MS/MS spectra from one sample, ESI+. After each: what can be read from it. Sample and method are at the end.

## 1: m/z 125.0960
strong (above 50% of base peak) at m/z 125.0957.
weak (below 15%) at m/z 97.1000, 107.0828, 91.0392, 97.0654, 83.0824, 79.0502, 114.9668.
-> Ion formula C8H13O+; adduct and structure open. A better scan would help confirm this. Retention time: 186 s.

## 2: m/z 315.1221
strong (above 50% of base peak) at m/z 149.0591 [C9H9O2+ from *CCOC(=O)c1ccccc1].
weak (below 15%) at m/z 105.0331 [C7H5O+ benzoyl], 150.0658, 107.0497 [C7H7O+ from *C(=O)c1ccccc1], 297.1508, 133.0619, 227.0584, 279.1385, 177.0910, 277.1761.
-> [M+H]+ of C18H18O5, probably Diethylene glycol dibenzoate, O=C(OCCOCCOC(=O)c1ccccc1)c1ccccc1. Likely class: Benzene and substituted derivatives. Retention time: 193 s.
Structure candidates for C18H18O5 [M+H]+, most likely first: Diethylene glycol dibenzoate, O=C(OCCOCCOC(=O)c1ccccc1)c1ccccc1 (0.86); not listed (0.14)

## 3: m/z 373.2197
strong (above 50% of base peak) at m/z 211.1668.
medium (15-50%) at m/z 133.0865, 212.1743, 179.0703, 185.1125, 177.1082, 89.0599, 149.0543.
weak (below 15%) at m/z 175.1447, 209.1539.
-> Ion formula C19H33O7+; adduct and structure open. A better scan would help confirm this. Much of the strong signal is not assigned to this ion. Retention time: 189 s.

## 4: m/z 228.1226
strong (above 50% of base peak) at m/z 149.0582 [C9H9O2+ from *CCOC(=O)c1ccccc1], 211.0963 [C11H15O4+ (NH3 lost)].
medium (15-50%) at m/z 105.0331 [C7H5O+ benzoyl], 209.1515.
weak (below 15%) at m/z 150.0610, 127.1151, 212.0964, 212.0801, 133.1086, 154.0343.
-> [M+NH4]+ of C11H14O4, probably 2-(2-Hydroxyethoxy)ethyl benzoate, O=C(OCCOCCO)c1ccccc1. Likely class: Benzene and substituted derivatives. A better scan would help confirm this. Retention time: 199 s.
Structure candidates for C11H14O4 [M+NH4]+, most likely first: 2-(2-Hydroxyethoxy)ethyl benzoate, O=C(OCCOCCO)c1ccccc1 (0.71); not listed (0.29)

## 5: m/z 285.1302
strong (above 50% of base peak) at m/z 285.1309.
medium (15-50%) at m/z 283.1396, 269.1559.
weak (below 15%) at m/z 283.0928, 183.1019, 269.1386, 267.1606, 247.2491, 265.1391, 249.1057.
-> Ion formula C12H22NaO6+; adduct and structure open. This ion alone may not settle the call. Retention time: 183 s.

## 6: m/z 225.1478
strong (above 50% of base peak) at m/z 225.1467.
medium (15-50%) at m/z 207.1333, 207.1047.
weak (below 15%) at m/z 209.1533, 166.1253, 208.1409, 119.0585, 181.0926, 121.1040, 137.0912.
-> Best ion formula, uncertain: C13H21O3+. Retention time: 190 s.

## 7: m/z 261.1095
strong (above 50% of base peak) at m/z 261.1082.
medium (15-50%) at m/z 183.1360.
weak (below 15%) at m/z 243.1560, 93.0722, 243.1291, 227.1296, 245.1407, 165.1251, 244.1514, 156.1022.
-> Best ion formula, uncertain: C13H18NaO4+. This ion alone may not settle the call. Retention time: 191 s.

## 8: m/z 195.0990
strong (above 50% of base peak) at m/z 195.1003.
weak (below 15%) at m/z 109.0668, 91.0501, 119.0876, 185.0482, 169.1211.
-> Best ion formula, uncertain: C11H15O3+. A better scan would help confirm this. Retention time: 183 s.

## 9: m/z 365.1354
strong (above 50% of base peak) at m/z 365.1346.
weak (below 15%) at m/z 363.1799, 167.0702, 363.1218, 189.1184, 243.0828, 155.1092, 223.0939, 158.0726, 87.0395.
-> Ion formula C20H22NaO5+; adduct and structure open. This ion alone may not settle the call. Retention time: 190 s.

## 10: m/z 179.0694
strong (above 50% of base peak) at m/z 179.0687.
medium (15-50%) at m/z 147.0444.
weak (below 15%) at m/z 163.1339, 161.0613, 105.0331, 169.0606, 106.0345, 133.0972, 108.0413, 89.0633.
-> Ion C10H11O3+, likely [M+H]+ of C10H10O3; structure open. Retention time: 182 s.

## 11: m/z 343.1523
strong (above 50% of base peak) at m/z 163.0741 [C10H11O2+ (C10H12O3 lost)].
medium (15-50%) at m/z 105.0335 [C7H5O+].
weak (below 15%) at m/z 164.0772, 341.1601, 165.0909 [C10H13O2+ (C10H10O3 lost)], 169.0460, 102.0618, 295.0871, 149.0603, 121.0970.
-> [M+H]+ of C20H22O5; a weak lead is Di(propylene glycol) dibenzoate, CC(COCC(C)OC(=O)c1ccccc1)OC(=O)c1ccccc1 or something close to it. A better scan would help confirm this. Retention time: 194 s.
Structure candidates for C20H22O5 [M+H]+, most likely first: Di(propylene glycol) dibenzoate, CC(COCC(C)OC(=O)c1ccccc1)OC(=O)c1ccccc1 (0.39); not listed (0.61)

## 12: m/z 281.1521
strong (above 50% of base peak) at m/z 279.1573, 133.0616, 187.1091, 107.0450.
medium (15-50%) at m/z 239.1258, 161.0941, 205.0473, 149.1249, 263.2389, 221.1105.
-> Best ion formula, uncertain: C19H21O2+. A better scan would help confirm this. Much of the strong signal is not assigned to this ion. Retention time: 190 s.

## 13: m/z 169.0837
strong (above 50% of base peak) at m/z 125.0959 [C8H13O+ (CO2 lost)], 97.1007 [C7H13+ (C2O3 lost)].
medium (15-50%) at m/z 93.0711 [C7H9+ (C2H4O3 lost)], 143.9937, 91.0513, 153.0913, 151.0747 [C9H11O2+ (H2O lost)], 133.0893, 105.0282, 141.0531 [C7H9O3+ (C2H4 lost)].
-> Best ion formula, uncertain: C9H13O3+. A better scan would help confirm this. Retention time: 185 s.

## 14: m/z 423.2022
strong (above 50% of base peak) at m/z 167.0688 [C9H11O3+].
medium (15-50%) at m/z 193.0876 [C11H13O3+], 405.1778, 387.1792 [C22H27O6+ (2 H2O lost)].
weak (below 15%) at m/z 237.0989 [C9H17O7+ (C13H14O lost)], 261.1027, 355.1487, 151.0721, 323.1381, 201.0933 [C13H13O2+].
-> Best ion formula, uncertain: C22H31O8+. This ion alone may not settle the call. Retention time: 182 s.

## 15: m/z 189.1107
strong (above 50% of base peak) at m/z 189.1104 [precursor].
weak (below 15%) at m/z 171.0991, 125.0956 [C8H13O+ (CH2O2 + H2O lost)], 97.1016 [C7H13+ (C2H4O4 lost)], 153.0913 [C9H13O2+ (2 H2O lost)], 107.0867 [C8H11+ (CH6O4 lost)], 126.0990, 97.0829, 143.1129, 172.0864.
-> Ion C9H17O4+, likely [M+H]+ of C9H16O4; structure open. A better scan would help confirm this. Retention time: 185 s.
Structure candidates for C9H16O4 [M+H]+, most likely first: Azelaic acid, O=C(O)CCCCCCCC(=O)O (0.36); not listed (0.64)

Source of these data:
Organism or sample type: Homo sapiens
Mass spectrometer: maXis
Preparation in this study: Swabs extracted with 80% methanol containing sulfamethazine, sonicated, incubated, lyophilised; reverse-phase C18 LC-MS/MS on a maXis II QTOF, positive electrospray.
Sample metadata: material: skin swab; extract: 80% methanol; treatment: decomposition of donor body outdoors; clinical group: deceased; method: reverse phase C18, positive ESI, maXis II
Project: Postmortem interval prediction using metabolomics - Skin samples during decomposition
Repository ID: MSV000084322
